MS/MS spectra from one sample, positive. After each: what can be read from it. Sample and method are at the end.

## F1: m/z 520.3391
moz 520.3387 int 19 label C26H51NO7P+ precursor
moz 502.3301 int 8 label C26H49NO6P+ (loss of H2O)
moz 461.2549 int 12
moz 460.2523 int 4
moz 315.2804 int 6
moz 314.2775 int 4
moz 184.0735 int 100 label C5H15NO4P+
moz 146.9819 int 14
moz 104.1069 int 35 label C5H14NO+
Annotation?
Tentatively the lipid LPC 18:2 (C26H50NO7P, [M+H]+). Estimated probability 0.59. Retention 435 s.

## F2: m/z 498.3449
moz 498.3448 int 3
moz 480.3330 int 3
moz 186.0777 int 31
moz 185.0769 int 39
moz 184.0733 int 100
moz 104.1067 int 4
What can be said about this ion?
Ion formula probably C24H51NO7P+. What was isolated is the M+2 isotope of that ion. Estimated probability 0.86. Retention 437 s.

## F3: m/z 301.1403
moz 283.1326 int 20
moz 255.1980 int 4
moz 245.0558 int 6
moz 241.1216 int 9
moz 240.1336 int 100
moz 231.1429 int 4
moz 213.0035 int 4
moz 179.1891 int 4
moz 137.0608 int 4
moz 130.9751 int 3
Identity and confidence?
The ion is C16H22NaO4+. Another ion of the same compound would help confirm this. Retention 438 s.

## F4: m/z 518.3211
moz 518.3231 int 19 label C24H50NNaO7P+ precursor
moz 459.2483 int 100 label C21H41NaO7P+ (loss of C3H9N)
moz 313.2737 int 55 label C19H37O3+
moz 146.9818 int 83 label C2H5NaO4P+
moz 104.1068 int 14 label C5H14NO+
Identity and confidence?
Tentatively the lipid LPC 16:0 (C24H50NO7P, [M+Na]+). Estimated probability 0.64. Retention 443 s.

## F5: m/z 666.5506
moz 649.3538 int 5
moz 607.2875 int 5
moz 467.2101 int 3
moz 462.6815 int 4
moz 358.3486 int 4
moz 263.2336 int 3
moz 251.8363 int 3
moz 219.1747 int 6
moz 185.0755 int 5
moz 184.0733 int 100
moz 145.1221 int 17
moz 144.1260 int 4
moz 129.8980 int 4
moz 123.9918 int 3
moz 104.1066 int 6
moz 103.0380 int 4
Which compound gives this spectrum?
Low-mass fragments fit 145.1221 C8H17O2+, 104.1066 C5H14NO+. Retention 448 s.

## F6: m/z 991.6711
moz 599.3959 int 29 label C28H61N2O7P2+
moz 510.3284 int 7
moz 496.3148 int 100
moz 478.3331 int 18
What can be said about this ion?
The ion is C48H101N2O14P2+. This scan alone may not settle the call. Estimated probability 0.96. Retention 450 s.

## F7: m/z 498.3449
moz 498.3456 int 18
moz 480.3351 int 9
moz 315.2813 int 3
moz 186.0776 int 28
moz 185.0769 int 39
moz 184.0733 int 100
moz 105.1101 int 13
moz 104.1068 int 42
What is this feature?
Ion formula probably C24H51NO7P+. What was isolated is the M+2 isotope of that ion. Estimated probability 0.85. Retention 451 s.

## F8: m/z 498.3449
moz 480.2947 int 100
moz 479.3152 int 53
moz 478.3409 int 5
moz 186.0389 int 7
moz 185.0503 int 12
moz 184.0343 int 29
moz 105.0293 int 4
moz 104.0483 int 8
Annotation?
Ion formula probably C24H51NO7P+. What was isolated is the M+2 isotope of that ion. Retention 451 s.

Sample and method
Source: Homo sapiens
MS platform: LTQ Velos ETD
Material: blood plasma
Method: LC-MS/MS lipidomics positive mode
Clinical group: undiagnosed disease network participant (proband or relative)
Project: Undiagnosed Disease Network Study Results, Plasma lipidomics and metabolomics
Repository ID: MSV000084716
